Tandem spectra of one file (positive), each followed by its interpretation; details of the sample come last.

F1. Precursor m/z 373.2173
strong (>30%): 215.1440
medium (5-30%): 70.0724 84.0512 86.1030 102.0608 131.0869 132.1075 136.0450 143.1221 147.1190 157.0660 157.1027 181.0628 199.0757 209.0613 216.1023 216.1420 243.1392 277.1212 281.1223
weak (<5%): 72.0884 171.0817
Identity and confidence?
Fragments with one fitting formula: 157.1027 C12H13+, 131.0869 C10H11+. tR 2.4 min.

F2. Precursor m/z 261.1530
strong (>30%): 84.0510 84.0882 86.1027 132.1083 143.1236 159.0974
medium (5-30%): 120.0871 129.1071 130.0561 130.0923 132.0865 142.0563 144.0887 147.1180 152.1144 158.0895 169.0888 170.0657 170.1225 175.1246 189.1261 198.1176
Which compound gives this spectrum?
Neutral losses: C5H7NO3 to 132.1083. tR 2.4 min.

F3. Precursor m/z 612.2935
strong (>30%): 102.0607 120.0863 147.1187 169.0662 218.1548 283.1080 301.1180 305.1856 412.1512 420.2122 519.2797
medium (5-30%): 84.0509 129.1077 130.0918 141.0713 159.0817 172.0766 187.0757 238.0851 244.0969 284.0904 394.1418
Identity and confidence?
Fragments with one fitting formula: 147.1187 C11H15+, 141.0713 C11H9+. tR 3.0 min.

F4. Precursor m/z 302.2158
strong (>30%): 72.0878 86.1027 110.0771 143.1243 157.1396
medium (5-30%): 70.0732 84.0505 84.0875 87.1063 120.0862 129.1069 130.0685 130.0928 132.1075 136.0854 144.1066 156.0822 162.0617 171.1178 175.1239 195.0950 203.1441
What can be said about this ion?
No confident match or formula. tR 3.1 min.

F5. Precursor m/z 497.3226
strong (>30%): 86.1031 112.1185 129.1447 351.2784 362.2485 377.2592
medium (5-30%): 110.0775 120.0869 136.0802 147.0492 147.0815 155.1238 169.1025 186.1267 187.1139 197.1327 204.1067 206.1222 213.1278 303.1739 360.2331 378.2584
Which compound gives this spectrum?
Fragments with one fitting formula: 169.1025 C13H13+. tR 3.1 min.

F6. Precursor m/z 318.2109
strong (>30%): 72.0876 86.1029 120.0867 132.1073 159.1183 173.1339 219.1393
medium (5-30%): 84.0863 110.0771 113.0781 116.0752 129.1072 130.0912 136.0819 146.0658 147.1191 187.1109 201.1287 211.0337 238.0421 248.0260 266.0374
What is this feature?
Not annotated. tR 3.2 min.

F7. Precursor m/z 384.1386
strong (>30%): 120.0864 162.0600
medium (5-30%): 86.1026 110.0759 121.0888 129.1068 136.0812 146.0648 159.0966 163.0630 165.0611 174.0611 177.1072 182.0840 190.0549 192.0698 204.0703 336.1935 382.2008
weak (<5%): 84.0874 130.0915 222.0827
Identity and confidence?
Ranked ion formulas (unconfirmed): C20H22N3O3S+ 0.63. The first would be C20H21N3O3S as [M+H]+. Under C20H22N3O3S+: peaks explained: 204.0703 C8H14NO3S+, 192.0698 C7H14NO3S+, 190.0549 C7H12NO3S+, 162.0600 C6H12NO2S+, 159.0966 C7H15N2S+, 146.0648 C6H12NOS+, 136.0812 C5H14NOS+, 120.0864 C5H14NS+. tR 3.2 min.

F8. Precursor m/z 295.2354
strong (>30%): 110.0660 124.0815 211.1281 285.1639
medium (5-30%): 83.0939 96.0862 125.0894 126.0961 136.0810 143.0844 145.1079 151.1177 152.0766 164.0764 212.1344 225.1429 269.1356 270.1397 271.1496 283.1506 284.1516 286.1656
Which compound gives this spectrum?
Unassigned. tR 4.4 min.

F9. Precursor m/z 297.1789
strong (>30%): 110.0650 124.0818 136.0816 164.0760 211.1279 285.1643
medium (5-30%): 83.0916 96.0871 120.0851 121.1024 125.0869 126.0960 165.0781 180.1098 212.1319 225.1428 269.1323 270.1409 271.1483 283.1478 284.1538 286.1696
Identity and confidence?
Unassigned. tR 4.4 min.

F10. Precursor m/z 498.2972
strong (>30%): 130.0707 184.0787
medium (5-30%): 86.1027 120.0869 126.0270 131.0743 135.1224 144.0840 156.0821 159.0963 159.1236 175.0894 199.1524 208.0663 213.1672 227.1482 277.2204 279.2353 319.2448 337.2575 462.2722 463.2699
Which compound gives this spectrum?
Fragments with one fitting formula: 159.1236 C6H15N4O+, 156.0821 C11H10N+. tR 4.5 min.

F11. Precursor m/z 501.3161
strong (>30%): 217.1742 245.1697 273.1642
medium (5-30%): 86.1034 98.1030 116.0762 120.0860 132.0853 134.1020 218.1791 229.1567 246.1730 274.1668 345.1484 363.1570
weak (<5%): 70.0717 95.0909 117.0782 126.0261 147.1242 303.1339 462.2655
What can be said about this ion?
Ranked ion formulas (unconfirmed): C29H45N2O3S+ 0.10. tR 4.6 min.

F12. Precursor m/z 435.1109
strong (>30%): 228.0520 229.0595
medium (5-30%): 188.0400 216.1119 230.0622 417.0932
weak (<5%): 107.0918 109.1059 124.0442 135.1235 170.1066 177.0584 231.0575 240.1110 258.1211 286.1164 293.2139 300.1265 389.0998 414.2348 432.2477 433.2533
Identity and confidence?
Unknown. tR 4.7 min.

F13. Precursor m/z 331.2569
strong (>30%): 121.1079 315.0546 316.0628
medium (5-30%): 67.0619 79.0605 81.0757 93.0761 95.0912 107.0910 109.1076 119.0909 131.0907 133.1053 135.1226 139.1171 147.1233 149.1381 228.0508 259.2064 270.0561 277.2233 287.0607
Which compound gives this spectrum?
Neutral losses: 3 H2O to 277.2233. tR 4.8 min.

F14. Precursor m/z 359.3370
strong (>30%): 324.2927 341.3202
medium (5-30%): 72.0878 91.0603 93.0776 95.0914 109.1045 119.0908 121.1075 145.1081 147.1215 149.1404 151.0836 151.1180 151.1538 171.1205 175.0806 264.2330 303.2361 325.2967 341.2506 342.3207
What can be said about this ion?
Fragments with one fitting formula: 149.1404 C5H17N4O+, 145.1081 C5H13N4O+. tR 5.2 min.

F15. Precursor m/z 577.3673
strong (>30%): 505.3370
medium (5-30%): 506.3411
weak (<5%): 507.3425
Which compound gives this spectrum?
Ranked ion formulas (unconfirmed): C33H54O6P+ 0.19. tR 5.5 min.

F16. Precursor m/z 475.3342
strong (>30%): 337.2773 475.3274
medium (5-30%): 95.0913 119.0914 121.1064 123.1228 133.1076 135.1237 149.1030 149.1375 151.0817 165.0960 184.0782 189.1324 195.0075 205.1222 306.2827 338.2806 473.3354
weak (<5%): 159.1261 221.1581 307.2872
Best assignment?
Not annotated. tR 6.4 min.

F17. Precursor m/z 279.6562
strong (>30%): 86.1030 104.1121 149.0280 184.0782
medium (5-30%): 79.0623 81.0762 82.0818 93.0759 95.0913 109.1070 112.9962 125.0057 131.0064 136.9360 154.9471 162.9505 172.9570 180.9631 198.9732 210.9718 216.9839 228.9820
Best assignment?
Not annotated. tR 6.5 min.

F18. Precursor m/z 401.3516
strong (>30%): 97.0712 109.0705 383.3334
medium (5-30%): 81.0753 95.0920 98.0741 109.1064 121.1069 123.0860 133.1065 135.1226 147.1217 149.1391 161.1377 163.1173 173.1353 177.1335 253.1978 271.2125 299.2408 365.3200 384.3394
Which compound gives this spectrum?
Fragments with one fitting formula: 149.1391 C5H17N4O+. tR 8.2 min.

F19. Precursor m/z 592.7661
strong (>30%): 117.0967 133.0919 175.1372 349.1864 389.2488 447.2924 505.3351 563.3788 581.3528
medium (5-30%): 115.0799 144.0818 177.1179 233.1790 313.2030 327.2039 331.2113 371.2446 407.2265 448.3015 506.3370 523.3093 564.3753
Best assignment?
Fragments with one fitting formula: 144.0818 C10H10N+. tR 8.9 min.

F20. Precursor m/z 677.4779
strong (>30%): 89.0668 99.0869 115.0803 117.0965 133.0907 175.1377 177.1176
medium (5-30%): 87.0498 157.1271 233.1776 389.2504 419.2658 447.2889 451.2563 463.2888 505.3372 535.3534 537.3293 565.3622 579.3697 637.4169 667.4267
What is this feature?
No confident match or formula. tR 9.1 min.

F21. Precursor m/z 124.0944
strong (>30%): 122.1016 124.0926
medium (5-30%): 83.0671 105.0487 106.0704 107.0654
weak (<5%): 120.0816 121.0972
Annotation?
Unknown. tR 12.2 min.

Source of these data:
Source: Mus musculus
Acquired on: impact
Extract: 50% methanol
Material: feces
Latitude and longitude as deposited: 32.84 N, 117.26 W
Method: LC-MS C18 positive ESI, maXis Impact
Treatment: uninfected control
Health: healthy
Infection phase: post
Time: day 28 post-infection
